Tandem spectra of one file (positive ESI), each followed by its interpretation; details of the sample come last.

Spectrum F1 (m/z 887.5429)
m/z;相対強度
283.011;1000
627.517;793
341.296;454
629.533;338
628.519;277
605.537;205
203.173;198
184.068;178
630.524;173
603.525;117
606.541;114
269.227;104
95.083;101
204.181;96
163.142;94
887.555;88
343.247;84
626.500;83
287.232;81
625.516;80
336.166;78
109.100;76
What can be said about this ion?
No confident formula. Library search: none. Eluted at 191 s.

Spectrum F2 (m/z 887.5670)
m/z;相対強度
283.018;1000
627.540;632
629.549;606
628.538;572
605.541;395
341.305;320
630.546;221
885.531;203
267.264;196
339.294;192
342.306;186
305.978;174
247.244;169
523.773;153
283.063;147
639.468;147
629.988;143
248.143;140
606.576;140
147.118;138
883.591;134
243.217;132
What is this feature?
Tentatively the lipid PI 36:1 (C45H85O13P, [M+Na]+). A better scan would help confirm this. (p = 0.57). Eluted at 380 s.
Peak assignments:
- 283.018 C6H13NaO9P+
- 341.305 C21H41O3+
- 627.540 C36H77NaO4P+

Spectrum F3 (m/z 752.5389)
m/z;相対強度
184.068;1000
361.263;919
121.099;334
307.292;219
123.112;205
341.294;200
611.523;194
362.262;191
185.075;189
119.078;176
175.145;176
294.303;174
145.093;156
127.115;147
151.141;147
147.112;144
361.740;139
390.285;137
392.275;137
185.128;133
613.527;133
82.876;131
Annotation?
Mass differences fit C2H8NO4P to 611.523. No confident formula. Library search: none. Eluted at 178 s.

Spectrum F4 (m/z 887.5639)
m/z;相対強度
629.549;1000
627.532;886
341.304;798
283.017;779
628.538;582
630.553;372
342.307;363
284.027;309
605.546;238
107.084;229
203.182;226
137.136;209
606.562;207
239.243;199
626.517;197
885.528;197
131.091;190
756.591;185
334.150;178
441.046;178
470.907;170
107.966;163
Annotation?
Likely the lipid PI 38:4 (C47H83O13P, [M+H]+). (p = 0.74). Eluted at 224 s.
Peak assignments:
- 107.084 C8H11+
- 283.017 C15H8O4P+
- 341.304 C21H41O3+
- 605.546 C39H73O4+
- 627.532 C41H71O4+
- 629.549 C41H73O4+

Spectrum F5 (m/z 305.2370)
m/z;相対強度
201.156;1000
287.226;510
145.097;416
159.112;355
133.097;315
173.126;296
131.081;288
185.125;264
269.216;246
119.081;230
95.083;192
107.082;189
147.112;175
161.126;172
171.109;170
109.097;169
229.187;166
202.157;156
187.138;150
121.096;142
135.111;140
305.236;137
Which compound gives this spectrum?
Mass differences fit H2O to 287.226, 2 H2O to 269.216. No confident formula. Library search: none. Eluted at 397 s.

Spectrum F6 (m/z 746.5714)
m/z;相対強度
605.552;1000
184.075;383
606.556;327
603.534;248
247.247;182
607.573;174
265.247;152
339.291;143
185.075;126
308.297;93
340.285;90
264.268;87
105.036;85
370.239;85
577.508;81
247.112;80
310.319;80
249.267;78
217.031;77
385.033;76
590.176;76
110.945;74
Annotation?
Best ion formula, uncertain: C41H81NO8P+. (p = 0.90). Eluted at 139 s.
Peak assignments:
- 184.075 C12H10NO+
- 247.112 C18H15O+
- 264.268 C18H34N+
- 340.285 C20H38NO3+
- 370.239 C23H32NO3+
- 603.534 C39H71O4+
- 605.552 C39H73O4+

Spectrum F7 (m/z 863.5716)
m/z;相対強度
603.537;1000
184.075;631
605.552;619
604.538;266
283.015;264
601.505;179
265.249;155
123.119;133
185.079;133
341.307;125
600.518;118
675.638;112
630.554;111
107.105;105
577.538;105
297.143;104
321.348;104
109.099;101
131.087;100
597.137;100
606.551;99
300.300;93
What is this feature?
No confident formula. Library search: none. Eluted at 187 s.

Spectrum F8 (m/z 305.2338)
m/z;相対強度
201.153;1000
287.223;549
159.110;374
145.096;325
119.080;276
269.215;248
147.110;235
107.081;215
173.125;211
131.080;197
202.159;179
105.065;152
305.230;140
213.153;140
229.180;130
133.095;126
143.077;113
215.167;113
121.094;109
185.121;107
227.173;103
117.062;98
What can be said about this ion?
Mass differences fit H2O to 287.223. Small ions: 105.065 C3H9N2O2+. No confident formula. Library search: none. Eluted at 156 s.

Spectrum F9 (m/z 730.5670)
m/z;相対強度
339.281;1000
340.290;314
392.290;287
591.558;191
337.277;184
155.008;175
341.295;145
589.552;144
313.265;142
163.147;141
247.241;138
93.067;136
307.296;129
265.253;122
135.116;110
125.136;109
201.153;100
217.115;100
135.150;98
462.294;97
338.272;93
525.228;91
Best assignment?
Best ion formula, uncertain: C41H81NO7P+. Class: Glycerophospholipids. (p = 0.74). Eluted at 140 s.
Peak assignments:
- 135.116 C10H15+
- 163.147 C12H19+
- 247.241 C18H31+
- 265.253 C18H33O+
- 307.296 C21H39O+
- 392.290 C20H43NO4P+
- 462.294 C23H45NO6P+
- 589.552 C39H73O3+

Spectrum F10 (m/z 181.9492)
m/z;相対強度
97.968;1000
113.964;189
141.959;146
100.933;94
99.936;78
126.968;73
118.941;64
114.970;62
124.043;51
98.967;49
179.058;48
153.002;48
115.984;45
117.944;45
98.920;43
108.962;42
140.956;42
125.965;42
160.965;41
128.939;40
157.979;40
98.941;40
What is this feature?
Reads as inorganic or metal-containing ion. (p = 0.80). Eluted at 279 s.

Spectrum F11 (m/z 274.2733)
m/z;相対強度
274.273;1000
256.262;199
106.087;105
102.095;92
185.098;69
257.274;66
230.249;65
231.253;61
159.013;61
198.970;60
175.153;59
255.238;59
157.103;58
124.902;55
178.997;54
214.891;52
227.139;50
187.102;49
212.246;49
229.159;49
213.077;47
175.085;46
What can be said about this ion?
Ion formula C16H36NO2+; adduct and structure open. Eluted at 358 s.

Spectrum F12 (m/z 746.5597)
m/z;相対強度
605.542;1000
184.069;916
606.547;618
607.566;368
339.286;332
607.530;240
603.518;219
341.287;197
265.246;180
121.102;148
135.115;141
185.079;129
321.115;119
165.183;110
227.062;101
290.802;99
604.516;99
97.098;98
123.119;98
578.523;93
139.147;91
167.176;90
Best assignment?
Best ion formula, uncertain: C37H80NO13+. This spectrum alone may not be enough to confirm it. Eluted at 140 s.

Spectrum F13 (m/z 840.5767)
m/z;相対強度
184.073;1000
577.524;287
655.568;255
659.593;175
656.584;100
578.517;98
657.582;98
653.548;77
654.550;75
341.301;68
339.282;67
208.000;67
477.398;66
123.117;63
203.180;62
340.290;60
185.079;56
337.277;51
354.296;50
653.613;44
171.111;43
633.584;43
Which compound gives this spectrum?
Likely the lipid PS 40:4 (C46H82NO10P, [M+H]+). (p = 0.74). Eluted at 187 s.
Peak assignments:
- 123.117 C9H15+
- 184.073 C5H15NO4P+
- 203.180 C15H23+
- 208.000 C5H7NO6P+
- 341.301 C21H41O3+
- 354.296 C21H40NO3+
- 633.584 C41H77O4+
- 655.568 C43H75O4+
- 657.582 C43H77O4+
- 659.593 C43H79O4+

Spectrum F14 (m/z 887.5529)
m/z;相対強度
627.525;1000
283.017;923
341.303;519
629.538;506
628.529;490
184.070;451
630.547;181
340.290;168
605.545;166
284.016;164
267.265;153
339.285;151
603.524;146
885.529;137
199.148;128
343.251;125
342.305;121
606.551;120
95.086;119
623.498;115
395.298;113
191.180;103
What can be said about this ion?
Small ions: 95.086 C7H11+. No confident formula. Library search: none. Eluted at 189 s.

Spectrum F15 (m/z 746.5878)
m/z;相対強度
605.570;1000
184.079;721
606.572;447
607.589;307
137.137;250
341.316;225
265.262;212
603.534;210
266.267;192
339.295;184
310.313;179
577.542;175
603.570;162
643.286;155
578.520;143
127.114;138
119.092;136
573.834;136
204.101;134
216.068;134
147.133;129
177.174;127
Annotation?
Mass differences fit C2H8NO4P to 605.570. No confident formula. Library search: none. Eluted at 383 s.

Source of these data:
MS platform: maXis
Sample metadata: method: aqueous extract, maXis; run type: blank
Data set: Human dataset
